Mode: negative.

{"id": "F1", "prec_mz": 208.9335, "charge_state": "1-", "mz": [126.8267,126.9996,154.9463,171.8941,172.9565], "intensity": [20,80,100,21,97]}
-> Ion formula probably C7H4Cl3O-. This scan alone may not settle the call. tR 212 s. Energy setting: 30.

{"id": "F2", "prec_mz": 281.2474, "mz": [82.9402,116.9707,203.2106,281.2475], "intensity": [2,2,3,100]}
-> Composition C18H33O2-; not identified further. tR 213 s. Energy setting: 30.

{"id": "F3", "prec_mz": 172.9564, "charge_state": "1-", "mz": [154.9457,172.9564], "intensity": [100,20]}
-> Ion formula probably C7H3Cl2O-. Possibly formed in the source. tR 213 s. Energy setting: 30.

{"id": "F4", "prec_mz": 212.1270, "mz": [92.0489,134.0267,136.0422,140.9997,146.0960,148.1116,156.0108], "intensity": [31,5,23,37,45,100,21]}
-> Losses from the precursor: CH2O2 + H2O to 148.1116. The spectrum may be mixed. tR 214 s. Energy setting: 30.

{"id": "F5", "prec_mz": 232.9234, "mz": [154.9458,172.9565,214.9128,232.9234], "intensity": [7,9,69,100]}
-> Likely inorganic or metal-containing ion. tR 214 s. Energy setting: 30.

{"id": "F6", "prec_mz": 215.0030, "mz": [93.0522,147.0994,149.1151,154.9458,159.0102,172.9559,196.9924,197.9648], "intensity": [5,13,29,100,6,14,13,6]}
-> Tentative formulas, best first: C10H9Cl2O-, score 0.71. If right, neutral C10H10Cl2O, [M-H]-. If C10H9Cl2O-: main product ions: 196.9924 C10H7Cl2-, 172.9559 C7H3Cl2O-. The spectrum may be mixed. tR 214 s. Energy setting: 30.

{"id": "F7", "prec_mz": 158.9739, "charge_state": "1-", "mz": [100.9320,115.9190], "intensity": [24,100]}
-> Likely inorganic or metal-containing ion. tR 215 s. Energy setting: 30.

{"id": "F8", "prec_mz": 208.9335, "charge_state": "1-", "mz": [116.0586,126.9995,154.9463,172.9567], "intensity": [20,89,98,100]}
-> Ion formula probably C7H4Cl3O-. This scan alone may not settle the call. tR 215 s. Energy setting: 30.

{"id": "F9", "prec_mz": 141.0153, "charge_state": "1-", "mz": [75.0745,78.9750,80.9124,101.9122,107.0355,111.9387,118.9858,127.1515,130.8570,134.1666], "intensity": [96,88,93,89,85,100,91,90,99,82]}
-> Likely inorganic or metal-containing ion. tR 215 s. Energy setting: 30.

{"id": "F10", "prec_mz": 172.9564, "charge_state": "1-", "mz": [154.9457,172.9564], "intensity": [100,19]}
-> Ion formula probably C7H3Cl2O-. Possibly formed in the source. tR 216 s. Energy setting: 30.

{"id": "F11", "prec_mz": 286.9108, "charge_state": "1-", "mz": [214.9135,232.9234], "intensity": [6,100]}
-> Likely metal adduct ion. tR 216 s. Energy setting: 30.

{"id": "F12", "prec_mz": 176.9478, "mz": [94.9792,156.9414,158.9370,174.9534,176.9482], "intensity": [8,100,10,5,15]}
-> Losses from the precursor: H2O to 158.9370, HF to 156.9414. tR 217 s. Energy setting: 30.

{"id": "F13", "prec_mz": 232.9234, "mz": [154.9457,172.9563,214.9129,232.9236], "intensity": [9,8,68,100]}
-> Likely inorganic or metal-containing ion. tR 217 s. Energy setting: 30.

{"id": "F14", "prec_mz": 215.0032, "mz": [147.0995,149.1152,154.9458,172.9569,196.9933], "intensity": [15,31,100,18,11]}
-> No annotation. The spectrum may be mixed. tR 217 s. Energy setting: 30.

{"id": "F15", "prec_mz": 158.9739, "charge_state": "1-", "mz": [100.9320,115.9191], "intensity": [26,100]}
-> Likely inorganic or metal-containing ion. tR 217 s. Energy setting: 30.

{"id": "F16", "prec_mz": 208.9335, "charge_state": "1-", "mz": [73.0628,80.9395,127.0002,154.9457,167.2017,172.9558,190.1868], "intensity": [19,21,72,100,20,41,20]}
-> Ion formula probably C7H4Cl3O-. This scan alone may not settle the call. tR 217 s. Energy setting: 30.

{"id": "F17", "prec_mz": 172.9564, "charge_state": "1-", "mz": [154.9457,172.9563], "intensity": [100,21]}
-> Ion formula probably C7H3Cl2O-. Possibly formed in the source. tR 218 s. Energy setting: 30.

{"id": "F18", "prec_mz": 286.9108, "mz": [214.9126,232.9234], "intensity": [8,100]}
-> Likely inorganic or metal-containing ion. tR 219 s. Energy setting: 30.

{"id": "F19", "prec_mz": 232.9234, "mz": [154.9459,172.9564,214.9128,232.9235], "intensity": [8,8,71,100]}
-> Likely inorganic or metal-containing ion. tR 219 s. Energy setting: 30.

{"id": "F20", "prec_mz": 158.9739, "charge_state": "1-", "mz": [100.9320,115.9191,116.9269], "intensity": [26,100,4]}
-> Likely inorganic or metal-containing ion. tR 219 s. Energy setting: 30.

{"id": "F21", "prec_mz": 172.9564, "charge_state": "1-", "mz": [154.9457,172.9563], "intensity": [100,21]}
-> Ion formula probably C7H3Cl2O-. Possibly formed in the source. tR 220 s. Energy setting: 30.

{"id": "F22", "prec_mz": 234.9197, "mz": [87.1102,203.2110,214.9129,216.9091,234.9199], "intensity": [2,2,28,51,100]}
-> Likely inorganic or metal-containing ion. This scan alone may not settle the call. tR 221 s. Energy setting: 30.

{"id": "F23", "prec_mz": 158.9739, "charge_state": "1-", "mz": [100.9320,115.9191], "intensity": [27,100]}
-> Likely inorganic or metal-containing ion. tR 222 s. Energy setting: 30.

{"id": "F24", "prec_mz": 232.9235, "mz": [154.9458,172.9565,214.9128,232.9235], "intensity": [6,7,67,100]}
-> Likely inorganic or metal-containing ion. tR 222 s. Energy setting: 30.

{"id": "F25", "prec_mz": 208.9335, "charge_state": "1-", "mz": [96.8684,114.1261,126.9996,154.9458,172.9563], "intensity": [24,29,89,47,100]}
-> Ion C7H4Cl3O-, likely [M-H]- of C7H5Cl3O; structure open. This scan alone may not settle the call. tR 222 s. Energy setting: 30.
Fragment ions: 172.9563 C7H3Cl2O- loss of HCl

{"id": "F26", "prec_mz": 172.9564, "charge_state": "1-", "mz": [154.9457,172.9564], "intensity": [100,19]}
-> Ion formula probably C7H3Cl2O-. Possibly formed in the source. tR 223 s. Energy setting: 30.

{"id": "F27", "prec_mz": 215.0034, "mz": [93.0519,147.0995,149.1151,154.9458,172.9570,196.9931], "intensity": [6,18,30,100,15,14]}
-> No annotation. The spectrum may be mixed. tR 223 s. Energy setting: 30.

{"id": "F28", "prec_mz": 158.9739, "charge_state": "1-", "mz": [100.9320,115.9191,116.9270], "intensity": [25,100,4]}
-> Likely inorganic or metal-containing ion. tR 224 s. Energy setting: 30.

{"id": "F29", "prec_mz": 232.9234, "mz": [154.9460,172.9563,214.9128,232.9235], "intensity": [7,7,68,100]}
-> Likely inorganic or metal-containing ion. tR 224 s. Energy setting: 30.

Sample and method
Organism: Homo sapiens
MS platform: Thermo Q Exactive Plus Orbitrap
Study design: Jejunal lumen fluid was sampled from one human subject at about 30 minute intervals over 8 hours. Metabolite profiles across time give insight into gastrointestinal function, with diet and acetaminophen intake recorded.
This injection: material: jejunum lumen supernatant; method: CSH, negative mode; time: time point 3; factor: Time point 3
Data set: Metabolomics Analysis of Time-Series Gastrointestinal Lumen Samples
